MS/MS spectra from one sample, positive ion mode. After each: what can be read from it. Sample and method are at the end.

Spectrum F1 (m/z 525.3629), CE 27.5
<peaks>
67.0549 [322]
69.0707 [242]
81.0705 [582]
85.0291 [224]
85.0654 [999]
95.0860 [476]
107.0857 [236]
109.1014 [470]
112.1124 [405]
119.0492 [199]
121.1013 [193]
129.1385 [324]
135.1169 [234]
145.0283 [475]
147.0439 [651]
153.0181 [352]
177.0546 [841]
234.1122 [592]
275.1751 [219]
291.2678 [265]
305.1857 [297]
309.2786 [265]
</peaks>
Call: By mass alone: 135.1169 C10H15+, 129.1385 C7H17N2+, 121.1013 C9H13+, 112.1124 C7H14N+, 109.1014 C8H13+, 107.0857 C8H11+, 95.0860 C7H11+, 85.0654 C5H9O+.

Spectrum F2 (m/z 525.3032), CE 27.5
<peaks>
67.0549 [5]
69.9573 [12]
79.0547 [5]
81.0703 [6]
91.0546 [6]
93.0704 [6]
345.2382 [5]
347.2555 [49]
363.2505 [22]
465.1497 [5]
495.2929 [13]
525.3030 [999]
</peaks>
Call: Ion formula probably C26H46NaO9+. Confidence 0.80.
Fragment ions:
- m/z 67.0549 C5H7+
- m/z 79.0547 C6H7+
- m/z 81.0703 C6H9+
- m/z 91.0546 C7H7+
- m/z 93.0704 C7H9+
- m/z 347.2555 C20H36NaO3+ (loss of C6H10O6)
- m/z 363.2505 C20H36NaO4+ (loss of C6H10O5)
- m/z 495.2929 C25H44NaO8+ (loss of CH2O)
- m/z 525.3030 C26H46NaO9+ precursor

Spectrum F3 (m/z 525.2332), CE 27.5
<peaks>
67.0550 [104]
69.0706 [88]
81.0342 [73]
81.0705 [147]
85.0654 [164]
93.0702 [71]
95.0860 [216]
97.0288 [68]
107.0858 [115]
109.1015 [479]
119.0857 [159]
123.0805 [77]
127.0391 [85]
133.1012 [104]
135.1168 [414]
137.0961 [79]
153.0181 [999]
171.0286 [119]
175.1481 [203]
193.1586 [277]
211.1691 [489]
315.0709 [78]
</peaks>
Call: C26H37O11+; most likely C26H36O11 as [M+H]+. No structure assigned. Confidence 0.82.
Fragment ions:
- m/z 67.0550 C5H7+
- m/z 69.0706 C5H9+
- m/z 81.0342 C5H5O+
- m/z 81.0705 C6H9+
- m/z 85.0654 C5H9O+
- m/z 93.0702 C7H9+
- m/z 95.0860 C7H11+
- m/z 97.0288 C5H5O2+
- m/z 107.0858 C8H11+
- m/z 109.1015 C8H13+
- m/z 119.0857 C9H11+
- m/z 123.0805 C8H11O+
- m/z 127.0391 C6H7O3+
- m/z 133.1012 C10H13+
- m/z 135.1168 C10H15+
- m/z 137.0961 C9H13O+
- m/z 153.0181 C7H5O4+
- m/z 171.0286 C7H7O5+
- m/z 175.1481 C13H19+
- m/z 193.1586 C13H21O+
- m/z 211.1691 C13H23O2+
- m/z 315.0709 C13H15O9+
Candidates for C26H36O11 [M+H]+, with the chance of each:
- CC1=CC(=O)CC(C)(C)C1CCC(C)OC1OC(COC(=O)c2cc(O)c(O)c(O)c2)C(O)C(O)C1O (0.30)
- other (0.70)
